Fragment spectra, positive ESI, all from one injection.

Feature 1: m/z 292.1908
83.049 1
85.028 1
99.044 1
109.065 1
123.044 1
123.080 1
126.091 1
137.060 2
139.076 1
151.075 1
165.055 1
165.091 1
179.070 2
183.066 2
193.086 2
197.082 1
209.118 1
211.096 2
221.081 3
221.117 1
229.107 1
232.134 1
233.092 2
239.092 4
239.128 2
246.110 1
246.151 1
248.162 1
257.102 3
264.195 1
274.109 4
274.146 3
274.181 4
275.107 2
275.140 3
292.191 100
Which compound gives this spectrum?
Likely formula C17H25NO3 ([M+H]+, ion C17H26NO3+). tR 2.6 min.

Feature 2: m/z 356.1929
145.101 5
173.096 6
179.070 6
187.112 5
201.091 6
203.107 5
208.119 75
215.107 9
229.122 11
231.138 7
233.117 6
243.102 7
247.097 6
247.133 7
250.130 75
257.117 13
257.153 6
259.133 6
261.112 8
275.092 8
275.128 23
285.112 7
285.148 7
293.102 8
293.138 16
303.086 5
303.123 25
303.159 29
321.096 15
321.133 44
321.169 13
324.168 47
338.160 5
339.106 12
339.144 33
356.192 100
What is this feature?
Mass differences fit CH4O to 324.168. No confident formula. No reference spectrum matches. tR 4.4 min.

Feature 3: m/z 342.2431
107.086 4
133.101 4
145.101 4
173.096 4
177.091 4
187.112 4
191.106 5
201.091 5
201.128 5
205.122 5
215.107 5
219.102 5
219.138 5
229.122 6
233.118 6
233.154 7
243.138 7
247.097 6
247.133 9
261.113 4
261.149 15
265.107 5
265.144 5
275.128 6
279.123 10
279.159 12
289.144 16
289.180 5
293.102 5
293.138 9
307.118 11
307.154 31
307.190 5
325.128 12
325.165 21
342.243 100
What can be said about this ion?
Tentative composition C22H32NO2+. tR 6.2 min.

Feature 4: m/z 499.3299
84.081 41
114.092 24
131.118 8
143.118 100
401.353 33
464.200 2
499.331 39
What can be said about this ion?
Mass differences fit H3PO4 to 401.353. Fragments with one fitting formula: 143.118 C7H15N2O+, 131.118 C6H15N2O+, 114.092 C6H12NO+, 84.081 C5H10N+. Formula candidates: C26H48N2O5P+ (92% of fragment height). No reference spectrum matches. tR 6.2 min.

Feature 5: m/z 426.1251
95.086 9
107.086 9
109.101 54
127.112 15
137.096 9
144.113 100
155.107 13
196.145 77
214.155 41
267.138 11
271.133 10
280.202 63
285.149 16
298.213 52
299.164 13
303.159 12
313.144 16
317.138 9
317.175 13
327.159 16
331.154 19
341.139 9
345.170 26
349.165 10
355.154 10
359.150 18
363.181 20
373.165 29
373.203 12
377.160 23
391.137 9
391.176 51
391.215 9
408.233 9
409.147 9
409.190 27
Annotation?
Fragments with one fitting formula: 155.107 C9H15O2+, 144.113 C6H14N3O+, 137.096 C9H13O+, 127.112 C8H15O+, 109.101 C8H13+, 107.086 C8H11+, 95.086 C7H11+. No confident formula. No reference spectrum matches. tR 6.6 min.

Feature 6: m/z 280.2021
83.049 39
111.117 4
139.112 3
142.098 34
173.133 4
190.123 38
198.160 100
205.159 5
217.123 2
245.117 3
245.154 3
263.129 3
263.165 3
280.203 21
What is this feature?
Likely formula C15H25N3O2 ([M+H]+, ion C15H26N3O2+). tR 7.6 min.
Peak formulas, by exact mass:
  280.203 C15H26N3O2+ (precursor)
  205.159 C14H21O+ loss of CH5N3O
  198.160 C10H20N3O+ loss of C5H6O
  190.123 C12H16NO+ loss of C3H10N2O
  142.098 C6H12N3O+ loss of C9H14O
  83.049 C5H7O+ loss of C10H19N3O

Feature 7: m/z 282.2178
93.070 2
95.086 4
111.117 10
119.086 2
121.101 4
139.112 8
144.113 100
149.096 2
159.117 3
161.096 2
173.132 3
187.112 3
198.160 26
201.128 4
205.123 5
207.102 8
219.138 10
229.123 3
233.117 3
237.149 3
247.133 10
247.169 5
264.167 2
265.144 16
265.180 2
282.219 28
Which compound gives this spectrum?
Fragments with one fitting formula: 144.113 C6H14N3O+, 139.112 C9H15O+, 111.117 C8H15+. Formula candidates: C15H28N3O2+ (50% of fragment height). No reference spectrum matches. tR 7.8 min.

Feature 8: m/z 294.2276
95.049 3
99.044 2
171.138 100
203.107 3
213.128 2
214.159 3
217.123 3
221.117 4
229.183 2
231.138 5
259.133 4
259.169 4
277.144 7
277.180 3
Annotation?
Likely formula C14H28O5 ([M+NH4]+, ion C14H32NO5+). Much of the strong signal is not assigned to this ion. tR 8.5 min.

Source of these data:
Source given for the study: Ocean Environmental Samples
Instrument: Q Exactive
Study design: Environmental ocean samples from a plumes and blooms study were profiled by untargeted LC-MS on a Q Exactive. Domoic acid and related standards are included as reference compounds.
Method: Q Exactive LC-MS
Title: 220420 PlumesBlooms EnvMetabOrbi
Keywords: Ocean
Repository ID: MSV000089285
